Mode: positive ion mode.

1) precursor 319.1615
strong (>30%): 115.0515 [C4H7N2O2+] 152.0708 [C8H10NO2+] 157.0614 [C6H9N2O3+] 185.0562 [C7H9N2O4+] 198.0769 [C9H12NO4+] 256.1305 [C11H18N3O4+]
medium (5-30%): 84.0816 [C5H10N+] 86.0965 [C5H12N+] 87.0550 [C3H7N2O+] 98.0228 101.0703 [C4H9N2O+] 110.0254 118.0868 [C5H12NO2+] 121.0646 [C8H9O+] 127.0854 128.1092 129.1016 [C6H13N2O+] 132.1054 141.1018 [C7H13N2O+] 143.0437 143.1203 153.0741 155.0823 [C7H11N2O2+] 158.0902 167.0445 168.0289 [C7H6NO4+] 169.0963 173.0939 173.1291 [C8H17N2O2+] 174.0871 [C6H12N3O3+] 184.0672 186.1213 202.0824 [C7H12N3O4+] 215.1036 [C9H15N2O4+] 232.1288 [C9H18N3O4+] 234.0670
Identity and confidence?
[M+H]+ of C12H22N4O6; a weak lead is Ser-Asn-Val, CC(C)C(NC(=O)C(CC(N)=O)NC(=O)C(N)CO)C(=O)O or something close to it. (p = 0.50). RT = 0.6 min.
Structure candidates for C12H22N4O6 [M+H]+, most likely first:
  Ser-Asn-Val, CC(C)C(NC(=O)C(CC(N)=O)NC(=O)C(N)CO)C(=O)O: 0.34
  Val-Asn-Ser, CC(C)C(N)C(=O)NC(CC(N)=O)C(=O)NC(CO)C(=O)O: 0.08
  Asn-Ser-Val, CC(C)C(NC(=O)C(CO)NC(=O)C(N)CC(N)=O)C(=O)O: 0.05
  not listed: 0.53

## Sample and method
Species: Acinonyx jubatus
Acquired on: maXis
This injection: treatment: diet change to new meat diet; time: Pre-transition; health: healthy; method: C18 positive ESI maXis; material: feces
Data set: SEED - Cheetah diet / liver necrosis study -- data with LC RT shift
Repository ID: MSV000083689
